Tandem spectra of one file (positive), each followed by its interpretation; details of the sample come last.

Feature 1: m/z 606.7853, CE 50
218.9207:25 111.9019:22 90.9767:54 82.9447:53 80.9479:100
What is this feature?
Reads as inorganic or metal-containing ion. RT 498 s.

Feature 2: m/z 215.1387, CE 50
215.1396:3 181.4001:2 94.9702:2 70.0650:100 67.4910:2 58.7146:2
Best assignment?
C10H19N2O3+; most likely C10H18N2O3 as [M+H]+. No structure assigned. A better scan would help confirm this. RT 499 s.
Fragment ions: 70.0650 = C4H8N+; 215.1396 = precursor
Ranked candidates for C10H18N2O3 [M+H]+: H-Pro-Val-OH, CC(C)C(NC(=O)C1CCCN1)C(=O)O 0.31; none of these 0.69

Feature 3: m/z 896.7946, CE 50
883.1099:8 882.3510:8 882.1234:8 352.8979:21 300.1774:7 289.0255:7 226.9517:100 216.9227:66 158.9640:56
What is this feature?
Reads as salt cluster ion (C12H12O24ClNa14+). RT 499 s.

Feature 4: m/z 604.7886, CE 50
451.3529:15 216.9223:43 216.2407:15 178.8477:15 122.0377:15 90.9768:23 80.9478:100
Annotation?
Reads as inorganic or metal-containing ion. RT 499 s.

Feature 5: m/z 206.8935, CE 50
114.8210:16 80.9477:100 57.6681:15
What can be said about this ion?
Reads as salt cluster ion (CHO2Cl2Na4+). A better scan would help confirm this. RT 499 s.

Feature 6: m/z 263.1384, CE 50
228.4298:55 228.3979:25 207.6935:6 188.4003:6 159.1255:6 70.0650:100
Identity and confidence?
[M+H]+ of C14H18N2O3; probably Prolylyphenylalanine, O=C(O)C(Cc1ccccc1)NC(=O)C1CCCN1 or a near isomer. A better scan would help confirm this. RT 499 s.
Fragment ions: 70.0650 = C4H8N+
Ranked candidates for C14H18N2O3 [M+H]+: Prolylyphenylalanine, O=C(O)C(Cc1ccccc1)NC(=O)C1CCCN1 0.70; none of these 0.30

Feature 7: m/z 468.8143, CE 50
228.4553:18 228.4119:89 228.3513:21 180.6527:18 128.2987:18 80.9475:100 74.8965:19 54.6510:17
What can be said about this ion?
Reads as inorganic or metal-containing ion. A better scan would help confirm this. RT 499 s.

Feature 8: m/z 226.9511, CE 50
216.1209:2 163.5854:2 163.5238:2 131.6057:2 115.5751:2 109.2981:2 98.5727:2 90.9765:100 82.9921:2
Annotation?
Reads as salt cluster ion (C3HO4F3Na3+). A better scan would help confirm this. RT 500 s.

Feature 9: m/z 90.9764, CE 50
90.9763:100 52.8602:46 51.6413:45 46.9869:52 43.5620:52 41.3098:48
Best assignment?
Reads as inorganic or metal-containing ion. A better scan would help confirm this. RT 500 s.

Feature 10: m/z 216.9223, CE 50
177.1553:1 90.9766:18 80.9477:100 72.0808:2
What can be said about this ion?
Reads as salt cluster ion (C2O2ClF3Na3+). RT 500 s.

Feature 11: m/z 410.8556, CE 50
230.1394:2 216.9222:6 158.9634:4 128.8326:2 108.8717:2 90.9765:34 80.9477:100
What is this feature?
Reads as inorganic or metal-containing ion. RT 500 s.

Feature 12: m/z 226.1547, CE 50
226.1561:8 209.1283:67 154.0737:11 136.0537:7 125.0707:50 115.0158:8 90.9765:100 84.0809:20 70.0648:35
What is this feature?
Best ion formula, uncertain: C11H20N3O2+. RT 500 s.
Fragment ions: 70.0648 = C4H8N+; 84.0809 = C5H10N+; 125.0707 = C6H9N2O+; 154.0737 = C7H10N2O2+•; 209.1283 = C11H17N2O2+; 226.1561 = precursor
Ranked candidates for C11H19N3O2 [M+H]+: NCCCCC1NC(=O)C2CCCN2C1=O 0.42; none of these 0.58

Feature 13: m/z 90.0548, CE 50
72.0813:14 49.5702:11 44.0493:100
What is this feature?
Tentatively Alanine, CC(N)C(=O)O (C3H7NO2, [M+H]+). RT 500 s.
Fragment ions: 44.0493 = C2H6N+
Ranked candidates for C3H7NO2 [M+H]+: Alanine, CC(N)C(=O)O 0.51; Sarcosine, CNCC(=O)O 0.13; none of these 0.36

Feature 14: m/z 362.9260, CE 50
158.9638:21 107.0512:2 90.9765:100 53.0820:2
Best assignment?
Reads as inorganic or metal-containing ion. RT 500 s.

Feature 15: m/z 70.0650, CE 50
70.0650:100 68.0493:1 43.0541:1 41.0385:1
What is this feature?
Ion formula C4H8N+; adduct and structure open. May be an in-source fragment. RT 501 s.
Fragment ions: 41.0385 = C3H5+; 43.0541 = C3H7+; 70.0650 = precursor

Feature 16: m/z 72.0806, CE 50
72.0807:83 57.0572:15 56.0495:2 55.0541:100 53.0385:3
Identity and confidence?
Ion formula C4H10N+; adduct and structure open. May be an in-source fragment. RT 501 s.
Fragment ions: 55.0541 = C4H7+; 72.0807 = precursor

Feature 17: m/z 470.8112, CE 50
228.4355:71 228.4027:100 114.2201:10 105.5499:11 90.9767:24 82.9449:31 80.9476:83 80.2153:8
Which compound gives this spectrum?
Reads as inorganic or metal-containing ion. RT 501 s.

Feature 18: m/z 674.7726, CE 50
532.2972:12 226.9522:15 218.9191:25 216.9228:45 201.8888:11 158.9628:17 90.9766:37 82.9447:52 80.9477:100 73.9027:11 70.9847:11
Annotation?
Reads as inorganic or metal-containing ion. RT 501 s.

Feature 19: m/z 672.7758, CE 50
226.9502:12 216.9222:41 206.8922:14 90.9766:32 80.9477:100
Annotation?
Reads as inorganic or metal-containing ion. RT 501 s.

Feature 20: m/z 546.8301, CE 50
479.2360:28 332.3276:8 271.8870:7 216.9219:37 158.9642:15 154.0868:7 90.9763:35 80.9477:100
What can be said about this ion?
Reads as inorganic or metal-containing ion. RT 501 s.

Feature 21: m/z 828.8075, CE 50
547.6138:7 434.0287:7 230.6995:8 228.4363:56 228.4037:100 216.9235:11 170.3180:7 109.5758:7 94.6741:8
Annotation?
Reads as salt cluster ion (C11H11O22ClNa13+). A better scan would help confirm this. RT 502 s.

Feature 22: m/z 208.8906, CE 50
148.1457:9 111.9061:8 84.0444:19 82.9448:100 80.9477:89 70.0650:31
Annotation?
No annotation. RT 502 s.

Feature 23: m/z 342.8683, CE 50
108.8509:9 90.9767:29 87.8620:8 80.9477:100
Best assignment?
Reads as inorganic or metal-containing ion. RT 502 s.

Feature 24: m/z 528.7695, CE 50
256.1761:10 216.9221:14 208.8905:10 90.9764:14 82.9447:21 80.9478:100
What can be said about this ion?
Reads as inorganic or metal-containing ion. RT 502 s.

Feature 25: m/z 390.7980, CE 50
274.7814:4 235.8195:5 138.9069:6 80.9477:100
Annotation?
Reads as inorganic or metal-containing ion. RT 503 s.

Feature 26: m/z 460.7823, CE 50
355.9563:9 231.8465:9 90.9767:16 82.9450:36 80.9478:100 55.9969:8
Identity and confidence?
Reads as inorganic or metal-containing ion. A better scan would help confirm this. RT 503 s.

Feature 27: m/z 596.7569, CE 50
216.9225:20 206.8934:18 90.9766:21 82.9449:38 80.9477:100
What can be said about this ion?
Reads as inorganic or metal-containing ion. RT 503 s.

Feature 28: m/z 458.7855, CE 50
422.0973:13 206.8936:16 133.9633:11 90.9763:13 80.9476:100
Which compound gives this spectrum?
Reads as inorganic or metal-containing ion. RT 503 s.

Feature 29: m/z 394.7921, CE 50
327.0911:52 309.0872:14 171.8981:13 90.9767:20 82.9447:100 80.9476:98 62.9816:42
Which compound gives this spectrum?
Reads as inorganic or metal-containing ion. RT 503 s.

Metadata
Sample origin: Escherichia coli
Mass spectrometer: Thermo Orbitrap Exploris 240
Dose: 4x MIC
Material: culture supernatant
Time: 4 h
Strain: clinical isolate
Project: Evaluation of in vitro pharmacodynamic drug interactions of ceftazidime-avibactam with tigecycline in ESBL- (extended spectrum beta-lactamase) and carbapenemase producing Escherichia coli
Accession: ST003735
